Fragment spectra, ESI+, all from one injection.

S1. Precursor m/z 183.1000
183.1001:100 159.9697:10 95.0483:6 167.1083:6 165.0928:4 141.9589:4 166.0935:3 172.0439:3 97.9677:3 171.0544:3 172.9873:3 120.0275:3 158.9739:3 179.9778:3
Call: Best ion formula, uncertain: C6H11N6O+. This scan alone may not settle the call. RT = 47 s

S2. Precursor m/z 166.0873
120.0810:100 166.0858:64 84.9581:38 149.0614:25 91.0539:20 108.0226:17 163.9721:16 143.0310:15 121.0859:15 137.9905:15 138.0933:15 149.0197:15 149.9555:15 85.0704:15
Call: C9H12NO2+; most likely C9H11NO2 as [M+H]+. No structure assigned. Much of the strong signal is not assigned to this ion. RT = 47 s

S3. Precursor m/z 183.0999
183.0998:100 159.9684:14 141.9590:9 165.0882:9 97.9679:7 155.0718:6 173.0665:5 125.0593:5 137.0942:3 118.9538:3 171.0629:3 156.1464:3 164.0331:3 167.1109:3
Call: Best ion formula, uncertain: C6H11N6O+. This scan alone may not settle the call. RT = 48 s

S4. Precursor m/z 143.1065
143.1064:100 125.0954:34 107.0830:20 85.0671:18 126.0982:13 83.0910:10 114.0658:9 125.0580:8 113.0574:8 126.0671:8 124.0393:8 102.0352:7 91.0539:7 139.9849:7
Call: C8H15O2+; most likely C8H14O2 as [M+H]+. No structure assigned. RT = 48 s

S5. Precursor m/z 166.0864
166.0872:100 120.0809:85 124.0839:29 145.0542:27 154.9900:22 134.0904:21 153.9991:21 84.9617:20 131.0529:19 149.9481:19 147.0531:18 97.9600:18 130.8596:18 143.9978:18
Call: C9H12NO2+; most likely C9H11NO2 as [M+H]+. No structure assigned. Much of the strong signal is not assigned to this ion. RT = 48 s

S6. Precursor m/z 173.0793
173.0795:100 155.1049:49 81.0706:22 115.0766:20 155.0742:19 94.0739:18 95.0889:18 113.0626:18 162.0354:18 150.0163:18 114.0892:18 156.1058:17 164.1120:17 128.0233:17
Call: Best ion formula, uncertain: C6H14NaO4+. The call may need more than this one scan. RT = 49 s

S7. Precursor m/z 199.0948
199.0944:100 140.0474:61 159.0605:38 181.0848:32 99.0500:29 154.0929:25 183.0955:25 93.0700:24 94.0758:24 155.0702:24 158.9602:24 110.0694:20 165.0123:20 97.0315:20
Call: Best ion formula, uncertain: C8H16NaO4+. Another ion of the same compound would help confirm this. Much of the strong signal is not assigned to this ion. RT = 49 s

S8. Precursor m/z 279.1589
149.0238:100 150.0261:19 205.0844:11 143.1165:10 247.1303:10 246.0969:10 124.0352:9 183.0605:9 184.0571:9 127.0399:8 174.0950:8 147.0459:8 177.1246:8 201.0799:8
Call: [M+H]+ of C16H22O4; a weak lead is Dibutyl phthalate, CCCCOC(=O)c1ccccc1C(=O)OCCCC or something close to it. Estimated probability 0.52. RT = 49 s.
Structure candidates for C16H22O4 [M+H]+, most likely first: Dibutyl phthalate, CCCCOC(=O)c1ccccc1C(=O)OCCCC, p=19%; Butyl isobutyl phthalate, CCCCOC(=O)c1ccccc1C(=O)OCC(C)C, p=7%; not listed, p=74%
Fragment ions: 149.0238 C8H5O3+; 127.0399 C6H7O3+

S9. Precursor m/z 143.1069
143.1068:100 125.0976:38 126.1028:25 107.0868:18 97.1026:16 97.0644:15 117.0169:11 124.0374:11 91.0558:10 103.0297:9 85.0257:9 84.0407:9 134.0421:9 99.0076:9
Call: Composition C8H15O2+; not identified further. This scan alone may not settle the call. RT = 49 s

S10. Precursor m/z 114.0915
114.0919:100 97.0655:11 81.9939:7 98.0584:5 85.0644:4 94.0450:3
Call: Composition C6H12NO+; not identified further. RT = 50 s

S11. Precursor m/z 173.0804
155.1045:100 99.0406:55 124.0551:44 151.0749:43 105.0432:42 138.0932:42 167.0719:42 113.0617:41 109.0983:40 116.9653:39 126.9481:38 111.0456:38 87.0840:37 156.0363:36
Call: Unknown. RT = 50 s

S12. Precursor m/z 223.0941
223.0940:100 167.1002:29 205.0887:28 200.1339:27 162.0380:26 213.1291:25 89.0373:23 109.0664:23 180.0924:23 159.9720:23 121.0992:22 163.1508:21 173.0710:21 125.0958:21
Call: Best ion formula, uncertain: C10H16NaO4+. This scan alone may not settle the call. Much of the strong signal is not assigned to this ion. RT = 50 s

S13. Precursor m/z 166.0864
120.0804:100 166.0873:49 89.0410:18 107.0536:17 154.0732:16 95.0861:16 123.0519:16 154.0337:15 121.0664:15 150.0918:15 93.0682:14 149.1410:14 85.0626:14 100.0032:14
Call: C9H12NO2+; most likely C9H11NO2 as [M+H]+. No structure assigned. Much of the strong signal is not assigned to this ion. RT = 50 s

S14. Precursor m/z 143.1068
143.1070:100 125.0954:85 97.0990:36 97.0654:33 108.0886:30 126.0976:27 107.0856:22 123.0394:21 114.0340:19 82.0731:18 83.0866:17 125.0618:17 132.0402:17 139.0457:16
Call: C8H15O2+; most likely C8H14O2 as [M+H]+. No structure assigned. RT = 51 s

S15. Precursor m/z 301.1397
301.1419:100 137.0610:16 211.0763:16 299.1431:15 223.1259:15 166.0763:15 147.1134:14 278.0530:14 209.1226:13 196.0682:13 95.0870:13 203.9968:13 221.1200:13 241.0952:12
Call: Best ion formula, uncertain: C16H22NaO4+. This scan alone may not settle the call. RT = 51 s

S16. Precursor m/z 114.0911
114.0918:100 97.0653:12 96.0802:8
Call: C6H12NO+; most likely C6H11NO as [M+H]+. No structure assigned. This scan alone may not settle the call. Estimated probability 0.84. RT = 51 s.
Fragment ions: 114.0918 C6H12NO+ precursor; 97.0653 C6H9O+; 96.0802 C6H10N+

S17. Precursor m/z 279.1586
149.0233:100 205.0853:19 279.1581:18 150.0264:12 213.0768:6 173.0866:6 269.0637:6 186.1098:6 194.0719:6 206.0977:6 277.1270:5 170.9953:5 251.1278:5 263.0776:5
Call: [M+H]+ of C16H22O4; a weak lead is Dibutyl phthalate, CCCCOC(=O)c1ccccc1C(=O)OCCCC or something close to it. Likely class: Benzene and substituted derivatives. Estimated probability 0.52. RT = 51 s.
Structure candidates for C16H22O4 [M+H]+, most likely first: Dibutyl phthalate, CCCCOC(=O)c1ccccc1C(=O)OCCCC, p=23%; not listed, p=77%
Fragment ions: 279.1581 C16H23O4+ precursor; 251.1278 C14H19O4+; 205.0853 C12H13O3+; 149.0233 C8H5O3+

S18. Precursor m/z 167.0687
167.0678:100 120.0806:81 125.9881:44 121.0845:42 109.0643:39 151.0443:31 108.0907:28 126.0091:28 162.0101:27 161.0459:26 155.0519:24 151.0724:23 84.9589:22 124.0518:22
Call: No annotation. RT = 51 s

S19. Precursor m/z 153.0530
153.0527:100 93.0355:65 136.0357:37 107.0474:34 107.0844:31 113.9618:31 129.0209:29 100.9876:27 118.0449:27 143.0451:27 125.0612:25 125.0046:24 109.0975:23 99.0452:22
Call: Best ion formula, uncertain: C6H10NaO3+. This scan alone may not settle the call. Much of the strong signal is not assigned to this ion. RT = 51 s

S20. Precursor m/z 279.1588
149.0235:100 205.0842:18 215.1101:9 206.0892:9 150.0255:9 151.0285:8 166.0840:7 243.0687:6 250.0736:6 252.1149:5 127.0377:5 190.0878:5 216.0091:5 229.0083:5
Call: [M+H]+ of C16H22O4; a weak lead is Dibutyl phthalate, CCCCOC(=O)c1ccccc1C(=O)OCCCC or something close to it. Estimated probability 0.52. RT = 52 s.
Structure candidates for C16H22O4 [M+H]+, most likely first: Dibutyl phthalate, CCCCOC(=O)c1ccccc1C(=O)OCCCC, p=24%; not listed, p=76%
Fragment ions: 149.0235 C8H5O3+

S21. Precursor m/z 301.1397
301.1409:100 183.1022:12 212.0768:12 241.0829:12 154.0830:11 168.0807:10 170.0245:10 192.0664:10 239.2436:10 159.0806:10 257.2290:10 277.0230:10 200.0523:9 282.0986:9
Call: Best ion formula, uncertain: C16H22NaO4+. This scan alone may not settle the call. RT = 52 s

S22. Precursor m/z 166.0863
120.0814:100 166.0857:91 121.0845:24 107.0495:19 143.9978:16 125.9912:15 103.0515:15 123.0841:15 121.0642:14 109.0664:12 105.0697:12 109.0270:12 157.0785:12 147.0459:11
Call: C9H12NO2+; most likely C9H11NO2 as [M+H]+. No structure assigned. RT = 53 s

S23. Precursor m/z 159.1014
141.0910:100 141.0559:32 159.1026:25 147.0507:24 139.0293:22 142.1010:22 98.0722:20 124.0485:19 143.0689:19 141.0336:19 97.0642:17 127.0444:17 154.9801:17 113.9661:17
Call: Composition C8H15O3+; not identified further. RT = 53 s

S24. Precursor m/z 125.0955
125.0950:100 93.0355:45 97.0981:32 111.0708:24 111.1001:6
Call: Best ion formula, uncertain: C8H13O+. This scan alone may not settle the call. RT = 53 s

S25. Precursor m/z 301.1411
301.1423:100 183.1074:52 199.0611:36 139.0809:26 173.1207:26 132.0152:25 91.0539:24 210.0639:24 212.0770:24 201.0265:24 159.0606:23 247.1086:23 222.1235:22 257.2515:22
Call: Best ion formula, uncertain: C16H22NaO4+. This scan alone may not settle the call. Much of the strong signal is not assigned to this ion. RT = 54 s

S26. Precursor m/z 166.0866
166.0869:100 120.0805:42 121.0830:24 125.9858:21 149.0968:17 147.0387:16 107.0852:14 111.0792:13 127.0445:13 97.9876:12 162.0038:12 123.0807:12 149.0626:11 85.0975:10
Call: C9H12NO2+; most likely C9H11NO2 as [M+H]+. No structure assigned. RT = 54 s

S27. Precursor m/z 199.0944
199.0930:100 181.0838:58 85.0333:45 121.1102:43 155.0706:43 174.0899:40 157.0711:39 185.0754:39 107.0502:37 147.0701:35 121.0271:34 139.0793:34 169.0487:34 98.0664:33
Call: Composition C8H16NaO4+; not identified further. Another ion of the same compound would help confirm this. RT = 54 s

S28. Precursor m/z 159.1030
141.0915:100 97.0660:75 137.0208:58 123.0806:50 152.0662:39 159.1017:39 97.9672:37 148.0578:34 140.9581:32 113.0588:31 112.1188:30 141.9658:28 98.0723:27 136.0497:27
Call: Mass differences fit H2O to 141.0915, 2 H2O to 123.0806. Small ions: 141.0915 C8H13O2+. RT = 54 s

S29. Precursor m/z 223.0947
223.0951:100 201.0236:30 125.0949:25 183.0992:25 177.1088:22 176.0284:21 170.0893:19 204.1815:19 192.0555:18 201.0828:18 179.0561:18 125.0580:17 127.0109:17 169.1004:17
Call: Best ion formula, uncertain: C10H16NaO4+. This scan alone may not settle the call. Much of the strong signal is not assigned to this ion. RT = 55 s

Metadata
Listed for the study as a whole: Homo sapiens, environmental samples
MS platform: maXis
Preparation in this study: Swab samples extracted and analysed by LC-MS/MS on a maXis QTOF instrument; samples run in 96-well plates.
Material: house floor surface
Study: Amazon skin and environmental samples
Keywords: Amazon, skin, environment
